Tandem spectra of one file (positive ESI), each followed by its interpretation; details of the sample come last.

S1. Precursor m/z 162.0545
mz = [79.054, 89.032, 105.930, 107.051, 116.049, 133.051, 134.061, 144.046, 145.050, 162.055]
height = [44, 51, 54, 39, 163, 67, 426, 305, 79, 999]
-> Composition C9H8NO2+; not identified further. A better scan would help confirm this. Observed at 1.6 min.

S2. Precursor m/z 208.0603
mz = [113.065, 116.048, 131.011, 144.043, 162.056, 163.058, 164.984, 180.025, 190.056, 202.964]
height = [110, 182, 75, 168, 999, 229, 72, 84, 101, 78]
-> Best ion formula, uncertain: C10H10NO4+. Observed at 1.6 min.

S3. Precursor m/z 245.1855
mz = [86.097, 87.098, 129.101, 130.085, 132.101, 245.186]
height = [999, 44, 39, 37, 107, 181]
ion = ["C5H12N+ loss of C7H13NO3", "", "", "", "C6H14NO2+ loss of C6H11NO", "C12H25N2O3+ precursor"]
-> Tentatively H-Leu-Ile-OH, CCC(C)C(NC(=O)C(N)CC(C)C)C(=O)O or a related isomer (C12H24N2O3, [M+H]+). Likely class: Carboxylic acids and derivatives. (p = 0.51). Observed at 1.7 min.
Candidates for C12H24N2O3 [M+H]+, with the chance of each: Isoleucylisoleucine, CCC(C)C(N)C(=O)NC(C(=O)O)C(C)CC (0.06); Leucylleucine, CC(C)CC(N)C(=O)NC(CC(C)C)C(=O)O (0.05); H-Leu-Ile-OH, CCC(C)C(NC(=O)C(N)CC(C)C)C(=O)O (0.05); H-Ile-Leu-OH, CCC(C)C(N)C(=O)NC(CC(C)C)C(=O)O (0.04); none of these (0.80)

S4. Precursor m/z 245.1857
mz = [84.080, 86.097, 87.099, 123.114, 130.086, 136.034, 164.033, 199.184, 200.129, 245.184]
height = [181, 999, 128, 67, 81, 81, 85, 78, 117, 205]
ion = ["C5H10N+ loss of C7H15NO3", "C5H12N+ loss of C7H13NO3", "", "", "C6H12NO2+ loss of C6H13NO", "", "", "", "", "C12H25N2O3+ precursor"]
-> C12H25N2O3+; most likely C12H24N2O3 as [M+H]+. No structure assigned. Likely class: Carboxylic acids and derivatives. A better scan would help confirm this. (p = 0.86). Observed at 1.7 min.
Candidates for C12H24N2O3 [M+H]+, with the chance of each: Leucylleucine, CC(C)CC(N)C(=O)NC(CC(C)C)C(=O)O (0.27); H-Leu-Ile-OH, CCC(C)C(NC(=O)C(N)CC(C)C)C(=O)O (0.12); H-Ile-Leu-OH, CCC(C)C(N)C(=O)NC(CC(C)C)C(=O)O (0.06); 2-(2-aminohexanoylamino)-4-methylpentanoic acid, CCCCC(N)C(=O)NC(CC(C)C)C(=O)O (0.03); none of these (0.52)

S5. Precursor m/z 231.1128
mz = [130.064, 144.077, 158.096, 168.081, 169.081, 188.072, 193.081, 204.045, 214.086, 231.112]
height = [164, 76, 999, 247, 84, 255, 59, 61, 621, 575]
ion = ["C9H8N+ indolylmethyl (quinolinium)", "", "C11H12N+ loss of C2H3NO2", "C12H10N+ loss of CH5NO2", "", "", "", "", "C13H12NO2+ loss of NH3", "C13H15N2O2+ precursor"]
-> Likely Tetrahydroharman-3-carboxylic acid, CC1NC(C(=O)O)Cc2c1[nH]c1ccccc21 (C13H14N2O2, [M+H]+). Likely class: Harmala alkaloids. A better scan would help confirm this. (p = 0.80). Observed at 1.8 min.
Candidates for C13H14N2O2 [M+H]+, with the chance of each: Tetrahydroharman-3-carboxylic acid, CC1NC(C(=O)O)Cc2c1[nH]c1ccccc21 (0.80); none of these (0.20)

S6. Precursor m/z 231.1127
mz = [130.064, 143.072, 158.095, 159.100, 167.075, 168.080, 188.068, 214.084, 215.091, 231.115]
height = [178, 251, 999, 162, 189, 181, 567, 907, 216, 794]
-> Formula: undetermined. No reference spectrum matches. Observed at 1.8 min.

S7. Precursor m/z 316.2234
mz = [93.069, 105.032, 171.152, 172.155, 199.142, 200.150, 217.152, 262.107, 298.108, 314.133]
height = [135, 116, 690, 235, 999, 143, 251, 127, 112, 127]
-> Best ion formula, uncertain: C15H30N3O4+. Much of the strong signal is not assigned to this ion. Observed at 1.9 min.

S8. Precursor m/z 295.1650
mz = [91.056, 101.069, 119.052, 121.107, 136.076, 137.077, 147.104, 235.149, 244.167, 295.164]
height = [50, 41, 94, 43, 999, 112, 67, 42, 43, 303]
ion = ["", "", "", "", "C8H10NO+ loss of C7H13NO3", "", "", "", "", "C15H23N2O4+ precursor"]
-> Tentatively H-Tyr-Leu-OH, CC(C)CC(NC(=O)C(N)Cc1ccc(O)cc1)C(=O)O or a related isomer (C15H22N2O4, [M+H]+). Likely class: Carboxylic acids and derivatives. A better scan would help confirm this. (p = 0.55). Observed at 2.0 min.

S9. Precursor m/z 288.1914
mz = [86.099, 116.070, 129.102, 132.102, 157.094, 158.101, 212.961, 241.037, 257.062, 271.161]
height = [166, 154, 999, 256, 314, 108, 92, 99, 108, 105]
ion = ["", "C5H10NO2+ loss of C8H16N2O2", "C6H13N2O+ loss of C7H13NO3", "C6H14NO2+ loss of C7H12N2O2", "", "", "", "", "", ""]
-> C13H26N3O4+; most likely C13H25N3O4 as [M+H]+. No structure assigned. Likely class: Carboxylic acids and derivatives. (p = 0.79). Observed at 2.0 min.
Candidates for C13H25N3O4 [M+H]+, with the chance of each: Gly-Val-Ile, CCC(C)C(NC(=O)C(NC(=O)CN)C(C)C)C(=O)O (0.10); Gly-Val-Leu, CC(C)CC(NC(=O)C(NC(=O)CN)C(C)C)C(=O)O (0.08); none of these (0.82)

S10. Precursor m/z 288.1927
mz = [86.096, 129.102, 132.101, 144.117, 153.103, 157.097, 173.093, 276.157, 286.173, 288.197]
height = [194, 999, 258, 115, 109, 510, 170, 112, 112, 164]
ion = ["C5H12N+", "C6H13N2O+ loss of C7H13NO3", "C6H14NO2+ loss of C7H12N2O2", "", "", "C7H13N2O2+ loss of C6H13NO2", "", "", "", ""]
-> Best ion formula, uncertain: C13H26N3O4+. Likely class: Carboxylic acids and derivatives. (p = 0.55). Observed at 2.0 min.
Candidates for C13H25N3O4 [M+H]+, with the chance of each: Gly-Val-Leu, CC(C)CC(NC(=O)C(NC(=O)CN)C(C)C)C(=O)O (0.16); Gly-Val-Ile, CCC(C)C(NC(=O)C(NC(=O)CN)C(C)C)C(=O)O (0.07); none of these (0.77)

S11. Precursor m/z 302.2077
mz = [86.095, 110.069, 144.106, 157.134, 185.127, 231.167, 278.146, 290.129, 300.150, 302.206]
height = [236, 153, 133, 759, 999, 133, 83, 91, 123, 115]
ion = ["", "", "", "C8H17N2O+ loss of C6H11NO3", "C9H17N2O2+ loss of C5H11NO2", "", "", "", "", "C14H28N3O4+ precursor"]
-> C14H28N3O4+; most likely C14H27N3O4 as [M+H]+. No structure assigned. (p = 0.72). Observed at 2.1 min.
Candidates for C14H27N3O4 [M+H]+, with the chance of each: Ile-Ala-Val, CCC(C)C(N)C(=O)NC(C)C(=O)NC(C(=O)O)C(C)C (0.14); Ala-Leu-Val, CC(C)CC(NC(=O)C(C)N)C(=O)NC(C(=O)O)C(C)C (0.12); Ala-Ile-Val, CCC(C)C(NC(=O)C(C)N)C(=O)NC(C(=O)O)C(C)C (0.11); CNCC(=O)NC(CC(C)C)C(=O)NC(C(=O)O)C(C)C (in silico) (0.03); none of these (0.60)

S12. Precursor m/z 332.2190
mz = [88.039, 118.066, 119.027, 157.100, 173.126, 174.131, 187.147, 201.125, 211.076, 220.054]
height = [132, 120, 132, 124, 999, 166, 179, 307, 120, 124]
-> Best ion formula, uncertain: C15H30N3O5+. A better scan would help confirm this. Much of the strong signal is not assigned to this ion. Observed at 2.1 min.

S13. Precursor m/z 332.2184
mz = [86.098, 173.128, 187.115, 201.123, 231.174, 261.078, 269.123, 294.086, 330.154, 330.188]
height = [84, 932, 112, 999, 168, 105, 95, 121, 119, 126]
ion = ["", "C8H17N2O2+ loss of C7H13NO3", "", "C9H17N2O3+ loss of C6H13NO2", "C14H21N3+•", "", "", "", "", ""]
-> Best ion formula, uncertain: C15H30N3O5+. (p = 0.79). Observed at 2.1 min.
Candidates for C15H29N3O5 [M+H]+, with the chance of each: Ser-Ile-Ile, CCC(C)C(NC(=O)C(NC(=O)C(N)CO)C(C)CC)C(=O)O (0.14); Ser-Leu-Leu, CC(C)CC(NC(=O)C(CC(C)C)NC(=O)C(N)CO)C(=O)O (0.12); Thr-Val-Leu, CC(C)CC(NC(=O)C(NC(=O)C(N)C(C)O)C(C)C)C(=O)O (0.11); Ser-Ile-Leu, CCC(C)C(NC(=O)C(N)CO)C(=O)NC(CC(C)C)C(=O)O (0.09); Ser-Leu-Ile, CCC(C)C(NC(=O)C(CC(C)C)NC(=O)C(N)CO)C(=O)O (0.08); none of these (0.46)

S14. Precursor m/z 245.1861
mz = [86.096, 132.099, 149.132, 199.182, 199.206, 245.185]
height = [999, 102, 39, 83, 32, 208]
ion = ["C5H12N+ loss of C7H13NO3", "", "", "", "", "C12H25N2O3+ precursor"]
-> C12H25N2O3+; most likely C12H24N2O3 as [M+H]+. No structure assigned. Likely class: Carboxylic acids and derivatives. A better scan would help confirm this. (p = 0.86). Observed at 2.1 min.
Candidates for C12H24N2O3 [M+H]+, with the chance of each: Leucylleucine, CC(C)CC(N)C(=O)NC(CC(C)C)C(=O)O (0.12); H-Leu-Ile-OH, CCC(C)C(NC(=O)C(N)CC(C)C)C(=O)O (0.11); none of these (0.77)

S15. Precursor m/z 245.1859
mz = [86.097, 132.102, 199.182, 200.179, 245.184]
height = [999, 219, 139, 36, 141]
ion = ["C5H12N+ loss of C7H13NO3", "C6H14NO2+ loss of C6H11NO", "", "", "C12H25N2O3+ precursor"]
-> C12H25N2O3+; most likely C12H24N2O3 as [M+H]+. No structure assigned. Likely class: Carboxylic acids and derivatives. A better scan would help confirm this. (p = 0.86). Observed at 2.1 min.
Candidates for C12H24N2O3 [M+H]+, with the chance of each: Leucylleucine, CC(C)CC(N)C(=O)NC(CC(C)C)C(=O)O (0.12); H-Leu-Ile-OH, CCC(C)C(NC(=O)C(N)CC(C)C)C(=O)O (0.11); none of these (0.77)

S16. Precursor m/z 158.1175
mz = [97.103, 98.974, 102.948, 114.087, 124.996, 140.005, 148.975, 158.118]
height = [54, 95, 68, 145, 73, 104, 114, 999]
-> Best ion formula, uncertain: C8H16NO2+. Observed at 2.1 min.

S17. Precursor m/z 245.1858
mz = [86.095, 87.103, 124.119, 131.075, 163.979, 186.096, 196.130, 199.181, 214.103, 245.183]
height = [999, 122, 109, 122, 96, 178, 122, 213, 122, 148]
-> Best ion formula, uncertain: C12H25N2O3+. A better scan would help confirm this. Observed at 2.2 min.

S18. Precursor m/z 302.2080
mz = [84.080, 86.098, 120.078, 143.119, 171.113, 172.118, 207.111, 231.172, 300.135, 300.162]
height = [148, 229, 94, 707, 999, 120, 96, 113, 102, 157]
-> Composition C14H28N3O4+; not identified further. A better scan would help confirm this. Observed at 2.2 min.

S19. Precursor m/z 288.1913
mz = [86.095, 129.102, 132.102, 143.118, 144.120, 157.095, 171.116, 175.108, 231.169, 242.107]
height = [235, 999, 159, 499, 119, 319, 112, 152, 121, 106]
ion = ["C5H12N+", "C6H13N2O+ loss of C7H13NO3", "C6H14NO2+ loss of C7H12N2O2", "C7H15N2O+ loss of C6H11NO3", "", "", "", "C7H15N2O3+ loss of C6H11NO", "C11H23N2O3+ loss of C2H3NO", ""]
-> C13H26N3O4+; most likely C13H25N3O4 as [M+H]+. No structure assigned. Likely class: Carboxylic acids and derivatives. (p = 0.73). Observed at 2.2 min.
Candidates for C13H25N3O4 [M+H]+, with the chance of each: Gly-Ile-Val, CCC(C)C(NC(=O)CN)C(=O)NC(C(=O)O)C(C)C (0.15); Gly-Val-Ile, CCC(C)C(NC(=O)C(NC(=O)CN)C(C)C)C(=O)O (0.13); Gly-Val-Leu, CC(C)CC(NC(=O)C(NC(=O)CN)C(C)C)C(=O)O (0.08); Gly-Leu-Val, CC(C)CC(NC(=O)CN)C(=O)NC(C(=O)O)C(C)C (0.06); none of these (0.58)

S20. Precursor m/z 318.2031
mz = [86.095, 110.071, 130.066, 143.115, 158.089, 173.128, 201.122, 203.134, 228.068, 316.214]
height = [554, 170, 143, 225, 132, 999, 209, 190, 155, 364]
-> Composition C14H28N3O5+; not identified further. A better scan would help confirm this. Observed at 2.2 min.

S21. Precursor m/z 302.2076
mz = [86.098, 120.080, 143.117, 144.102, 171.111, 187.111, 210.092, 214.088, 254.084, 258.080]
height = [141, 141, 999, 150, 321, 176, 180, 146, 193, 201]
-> Best ion formula, uncertain: C14H28N3O4+. Observed at 2.2 min.

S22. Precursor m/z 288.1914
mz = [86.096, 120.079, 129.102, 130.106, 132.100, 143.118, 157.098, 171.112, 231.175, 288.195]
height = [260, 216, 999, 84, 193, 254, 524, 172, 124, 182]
ion = ["C5H12N+", "C8H10N+ loss of C5H16N2O4", "C6H13N2O+ loss of C7H13NO3", "", "", "C7H15N2O+ loss of C6H11NO3", "", "C8H15N2O2+ loss of C5H11NO2", "", ""]
-> C13H26N3O4+; most likely C13H25N3O4 as [M+H]+. No structure assigned. A better scan would help confirm this. (p = 0.86). Observed at 2.2 min.
Candidates for C13H25N3O4 [M+H]+, with the chance of each: Gly-Val-Ile, CCC(C)C(NC(=O)C(NC(=O)CN)C(C)C)C(=O)O (0.13); Val-Gly-Ile, CCC(C)C(NC(=O)CNC(=O)C(N)C(C)C)C(=O)O (0.10); Gly-Val-Leu, CC(C)CC(NC(=O)C(NC(=O)CN)C(C)C)C(=O)O (0.06); Gly-Ile-Val, CCC(C)C(NC(=O)CN)C(=O)NC(C(=O)O)C(C)C (0.04); none of these (0.67)

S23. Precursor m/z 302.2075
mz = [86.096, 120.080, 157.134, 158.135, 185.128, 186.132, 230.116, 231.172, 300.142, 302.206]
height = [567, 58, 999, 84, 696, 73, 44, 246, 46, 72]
ion = ["C5H12N+", "C8H10N+ loss of C6H18N2O4", "C8H17N2O+ loss of C6H11NO3", "", "C9H17N2O2+ loss of C5H11NO2", "", "", "C14H21N3+•", "", "C14H28N3O4+ precursor"]
-> Tentatively Ala-Ile-Val, CCC(C)C(NC(=O)C(C)N)C(=O)NC(C(=O)O)C(C)C or a related isomer (C14H27N3O4, [M+H]+). (p = 0.55). Observed at 2.3 min.
Candidates for C14H27N3O4 [M+H]+, with the chance of each: Ala-Ile-Val, CCC(C)C(NC(=O)C(C)N)C(=O)NC(C(=O)O)C(C)C (0.55); Ala-Leu-Val, CC(C)CC(NC(=O)C(C)N)C(=O)NC(C(=O)O)C(C)C (0.06); none of these (0.39)

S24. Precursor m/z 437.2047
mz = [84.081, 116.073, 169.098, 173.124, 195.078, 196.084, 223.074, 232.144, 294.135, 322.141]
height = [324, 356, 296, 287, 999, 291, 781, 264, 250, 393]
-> By mass alone: 84.081 C5H10N+. Commonly read as 84.081 (lysine or pipecolate immonium), though other structures fit. Formula: undetermined. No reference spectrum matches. Observed at 2.3 min.

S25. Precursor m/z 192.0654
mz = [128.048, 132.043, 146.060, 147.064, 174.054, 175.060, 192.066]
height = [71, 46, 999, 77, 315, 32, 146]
ion = ["C9H6N+ loss of CH2O2 + H2O", "C8H6NO+ from *C1C(O)=Nc2ccccc21", "C9H8NO+ loss of CH2O2", "", "C10H8NO2+ loss of H2O", "", "C10H10NO3+ precursor"]
-> Likely (2-oxo-2,3-dihydro-1H-indol-3-yl)acetic acid, O=C(O)CC1C(O)=Nc2ccccc21 (C10H9NO3, [M+H]+). Likely class: Indoles and derivatives. (p = 0.78). Observed at 2.3 min.
Candidates for C10H9NO3 [M+H]+, with the chance of each: (2-oxo-2,3-dihydro-1H-indol-3-yl)acetic acid, O=C(O)CC1C(O)=Nc2ccccc21 (0.78); 4-hydroxy-1,2-dihydroquinoline-2-carboxylic acid, O=C(O)C1C=C(O)c2ccccc2N1 (0.03); none of these (0.19)

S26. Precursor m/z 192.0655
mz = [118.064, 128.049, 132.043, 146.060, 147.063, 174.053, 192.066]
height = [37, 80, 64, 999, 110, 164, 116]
ion = ["", "C9H6N+ loss of CH2O2 + H2O", "C8H6NO+ from *C1C(O)=Nc2ccccc21", "C9H8NO+ loss of CH2O2", "", "C10H8NO2+ loss of H2O", "C10H10NO3+ precursor"]
-> Likely (2-oxo-2,3-dihydro-1H-indol-3-yl)acetic acid, O=C(O)CC1C(O)=Nc2ccccc21 (C10H9NO3, [M+H]+). Likely class: Indoles and derivatives. (p = 0.78). Observed at 2.3 min.
Candidates for C10H9NO3 [M+H]+, with the chance of each: (2-oxo-2,3-dihydro-1H-indol-3-yl)acetic acid, O=C(O)CC1C(O)=Nc2ccccc21 (0.78); 4-hydroxy-1,2-dihydroquinoline-2-carboxylic acid, O=C(O)C1C=C(O)c2ccccc2N1 (0.03); none of these (0.19)

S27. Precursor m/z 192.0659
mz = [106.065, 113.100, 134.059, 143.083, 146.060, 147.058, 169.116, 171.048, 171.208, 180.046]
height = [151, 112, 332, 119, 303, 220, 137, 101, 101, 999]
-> C10H10NO3+; most likely C10H9NO3 as [M+H]+. No structure assigned. Much of the strong signal is not assigned to this ion. Observed at 2.4 min.

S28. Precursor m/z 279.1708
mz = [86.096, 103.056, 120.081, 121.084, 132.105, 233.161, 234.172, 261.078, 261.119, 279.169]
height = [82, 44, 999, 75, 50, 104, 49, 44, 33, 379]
ion = ["C5H12N+ loss of C10H11NO3", "", "C8H10N+ loss of C7H13NO3", "", "", "", "", "", "", "C15H23N2O3+ precursor"]
-> C15H23N2O3+; most likely C15H22N2O3 as [M+H]+. No structure assigned. Likely class: Carboxylic acids and derivatives. A better scan would help confirm this. (p = 0.89). Observed at 2.4 min.

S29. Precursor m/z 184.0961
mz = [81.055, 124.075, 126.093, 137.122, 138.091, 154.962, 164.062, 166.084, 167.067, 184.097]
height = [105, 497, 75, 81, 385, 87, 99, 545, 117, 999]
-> Best ion formula, uncertain: C9H14NO3+. Observed at 2.4 min.

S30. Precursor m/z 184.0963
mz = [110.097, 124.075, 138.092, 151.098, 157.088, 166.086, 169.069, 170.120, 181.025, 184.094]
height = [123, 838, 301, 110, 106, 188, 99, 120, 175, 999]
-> Losses from the precursor: H2O to 166.086, C2H4O2 to 124.075. Formula candidates: C9H14NO3+ (score 0.89, explains 43%). If right, neutral C9H13NO3, [M+H]+. If C9H14NO3+: peaks explained: 166.086 C9H12NO2+, 138.092 C8H12NO+, 124.075 C7H10NO+. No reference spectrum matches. Observed at 2.4 min.

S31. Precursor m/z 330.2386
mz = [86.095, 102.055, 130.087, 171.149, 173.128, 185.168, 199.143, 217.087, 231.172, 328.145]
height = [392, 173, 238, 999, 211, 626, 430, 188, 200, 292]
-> Best ion formula, uncertain: C16H32N3O4+. Observed at 2.4 min.

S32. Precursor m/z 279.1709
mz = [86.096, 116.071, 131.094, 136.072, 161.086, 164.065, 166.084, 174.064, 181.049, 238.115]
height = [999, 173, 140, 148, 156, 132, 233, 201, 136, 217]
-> C15H23N2O3+; most likely C15H22N2O3 as [M+H]+. No structure assigned. Much of the strong signal is not assigned to this ion. Observed at 2.4 min.

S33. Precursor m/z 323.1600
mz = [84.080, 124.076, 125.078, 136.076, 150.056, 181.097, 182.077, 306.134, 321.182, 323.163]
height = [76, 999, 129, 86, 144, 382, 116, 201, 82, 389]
ion = ["C5H10N+", "C7H10NO+ loss of C9H13NO4", "", "", "", "C9H13N2O2+ loss of C7H10O3", "", "C16H20NO5+ loss of NH3", "", "C16H23N2O5+ precursor"]
-> Best ion formula, uncertain: C16H23N2O5+. (p = 0.61). Observed at 2.5 min.

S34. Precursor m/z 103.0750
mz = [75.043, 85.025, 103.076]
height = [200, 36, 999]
ion = ["C3H7O2+ loss of C2H4", "", "C5H11O2+ precursor"]
-> C5H11O2+; most likely C5H10O2 as [M+H]+. No structure assigned. A better scan would help confirm this. (p = 0.90). Observed at 2.5 min.
Candidates for C5H10O2 [M+H]+, with the chance of each: Methyl butyrate, CCCC(=O)OC (0.37); Ethyl propionate, CCOC(=O)CC (0.14); 3-ethoxyprop-1-en-2-ol, C=C(O)COCC (0.08); none of these (0.41)
